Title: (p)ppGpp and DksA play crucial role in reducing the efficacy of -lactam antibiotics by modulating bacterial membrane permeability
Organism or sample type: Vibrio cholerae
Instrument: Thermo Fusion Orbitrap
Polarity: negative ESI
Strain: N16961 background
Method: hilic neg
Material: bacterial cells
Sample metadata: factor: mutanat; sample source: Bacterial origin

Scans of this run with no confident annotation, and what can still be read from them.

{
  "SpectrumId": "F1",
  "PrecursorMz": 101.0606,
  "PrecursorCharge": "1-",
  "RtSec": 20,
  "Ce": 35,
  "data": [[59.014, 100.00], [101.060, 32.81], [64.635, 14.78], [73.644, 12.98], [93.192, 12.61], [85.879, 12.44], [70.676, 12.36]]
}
Likely formula C5H10O2 ([M-H]-, ion C5H9O2-). This scan alone may not settle the call. Estimated probability 0.81.
Assigned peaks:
59.014 C2H3O2-
101.060 C5H9O2- (precursor)

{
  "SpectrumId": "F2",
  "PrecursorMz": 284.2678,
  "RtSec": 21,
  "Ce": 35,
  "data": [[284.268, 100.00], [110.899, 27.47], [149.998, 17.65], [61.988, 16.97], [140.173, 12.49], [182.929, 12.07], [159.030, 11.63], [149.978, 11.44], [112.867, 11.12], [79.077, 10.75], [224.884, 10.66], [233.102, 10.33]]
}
Ion formula probably C18H35O2-. What was isolated is the M+1 isotope of that ion.

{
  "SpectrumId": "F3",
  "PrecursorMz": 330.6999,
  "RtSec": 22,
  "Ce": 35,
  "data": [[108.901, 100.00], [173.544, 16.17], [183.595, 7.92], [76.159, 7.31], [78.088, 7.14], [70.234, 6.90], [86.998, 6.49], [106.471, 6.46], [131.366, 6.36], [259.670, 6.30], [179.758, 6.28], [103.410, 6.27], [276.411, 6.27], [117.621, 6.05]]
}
Reads as inorganic or metal-containing ion. This scan alone may not settle the call. Estimated probability 0.78.

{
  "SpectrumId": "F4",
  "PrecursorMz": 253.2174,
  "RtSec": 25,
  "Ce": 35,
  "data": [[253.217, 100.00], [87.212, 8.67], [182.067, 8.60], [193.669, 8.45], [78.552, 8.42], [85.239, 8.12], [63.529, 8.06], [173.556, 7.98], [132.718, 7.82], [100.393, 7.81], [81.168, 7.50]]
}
Ion formula probably C16H29O2-. This scan alone may not settle the call.

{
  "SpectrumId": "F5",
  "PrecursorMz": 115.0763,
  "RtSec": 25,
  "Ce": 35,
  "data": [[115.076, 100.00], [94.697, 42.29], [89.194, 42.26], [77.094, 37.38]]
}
Ion formula probably C6H11O2-. This scan alone may not settle the call. Some main peaks are unassigned, so the spectrum may be mixed.

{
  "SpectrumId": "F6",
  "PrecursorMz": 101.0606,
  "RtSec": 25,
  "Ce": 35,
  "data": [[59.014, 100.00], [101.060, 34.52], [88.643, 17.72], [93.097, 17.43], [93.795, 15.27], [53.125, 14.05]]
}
Likely formula C5H10O2 ([M-H]-, ion C5H9O2-). This scan alone may not settle the call. Estimated probability 0.72.
Ranked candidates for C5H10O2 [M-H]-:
Propyl acetate, CCCOC(C)=O, p=14%
Isopropyl acetate, CC(=O)OC(C)C, p=7%
Methyl butyrate, CCCC(=O)OC, p=4%
Tetrahydrofurfuryl alcohol, OCC1CCCO1, p=4%
none of these, p=71%
Assigned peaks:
59.014 C2H3O2-
101.060 C5H9O2- (precursor)

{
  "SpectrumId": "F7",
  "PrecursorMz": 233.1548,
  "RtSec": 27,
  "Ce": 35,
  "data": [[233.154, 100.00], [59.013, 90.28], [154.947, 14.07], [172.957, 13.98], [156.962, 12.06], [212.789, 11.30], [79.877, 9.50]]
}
The ion is C15H21O2-. This scan alone may not settle the call. Estimated probability 0.97. The spectrum may be mixed.
Assigned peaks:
59.013 C2H3O2-
233.154 C15H21O2- (precursor)

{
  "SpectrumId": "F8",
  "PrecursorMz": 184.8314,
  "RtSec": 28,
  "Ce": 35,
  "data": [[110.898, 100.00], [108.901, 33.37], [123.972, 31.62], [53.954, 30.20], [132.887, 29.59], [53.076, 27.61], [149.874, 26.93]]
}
Reads as inorganic or metal-containing ion. Estimated probability 0.65.

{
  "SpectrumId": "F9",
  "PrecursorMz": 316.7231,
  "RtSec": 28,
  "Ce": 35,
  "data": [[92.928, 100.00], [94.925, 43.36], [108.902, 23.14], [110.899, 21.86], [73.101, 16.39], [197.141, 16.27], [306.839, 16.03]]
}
Reads as inorganic or metal-containing ion. Estimated probability 0.80.

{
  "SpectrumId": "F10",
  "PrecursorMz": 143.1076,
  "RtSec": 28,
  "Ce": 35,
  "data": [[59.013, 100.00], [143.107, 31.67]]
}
Likely formula C8H16O2 ([M-H]-, ion C8H15O2-). Estimated probability 0.76.
Ranked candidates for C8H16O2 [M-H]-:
Hexyl acetate, CCCCCCOC(C)=O, p=25%
none of these, p=75%
Assigned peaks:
59.013 C2H3O2-
143.107 C8H15O2- (precursor)

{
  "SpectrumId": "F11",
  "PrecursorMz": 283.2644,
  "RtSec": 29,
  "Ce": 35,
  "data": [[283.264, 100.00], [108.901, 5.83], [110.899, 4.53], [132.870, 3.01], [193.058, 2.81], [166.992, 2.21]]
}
Ion formula probably C18H35O2-.

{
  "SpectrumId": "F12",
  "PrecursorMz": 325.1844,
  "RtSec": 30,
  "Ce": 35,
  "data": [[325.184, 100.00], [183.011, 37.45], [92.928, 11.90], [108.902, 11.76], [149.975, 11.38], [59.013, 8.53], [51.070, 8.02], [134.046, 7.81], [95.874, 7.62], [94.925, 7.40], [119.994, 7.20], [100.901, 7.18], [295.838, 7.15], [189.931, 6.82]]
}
Ion formula probably C18H29O3S-. This scan alone may not settle the call.

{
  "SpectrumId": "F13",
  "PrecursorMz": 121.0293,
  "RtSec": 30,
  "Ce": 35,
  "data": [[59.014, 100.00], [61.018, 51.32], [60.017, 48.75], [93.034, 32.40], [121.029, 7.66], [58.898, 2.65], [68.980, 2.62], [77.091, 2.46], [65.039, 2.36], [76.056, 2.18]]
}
Likely formula C7H6O2 ([M-H]-, ion C7H5O2-).

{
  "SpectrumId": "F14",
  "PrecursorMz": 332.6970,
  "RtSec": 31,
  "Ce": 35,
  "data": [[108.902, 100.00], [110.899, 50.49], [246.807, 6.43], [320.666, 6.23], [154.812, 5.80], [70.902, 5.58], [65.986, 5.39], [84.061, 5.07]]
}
Reads as inorganic or metal-containing ion. Estimated probability 0.65.

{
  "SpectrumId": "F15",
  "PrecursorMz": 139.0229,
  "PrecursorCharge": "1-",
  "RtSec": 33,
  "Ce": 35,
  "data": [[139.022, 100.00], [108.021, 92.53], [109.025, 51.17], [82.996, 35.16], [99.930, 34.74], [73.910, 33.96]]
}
The ion is C6H4NO3-. What was isolated is the M+1 isotope of that ion.
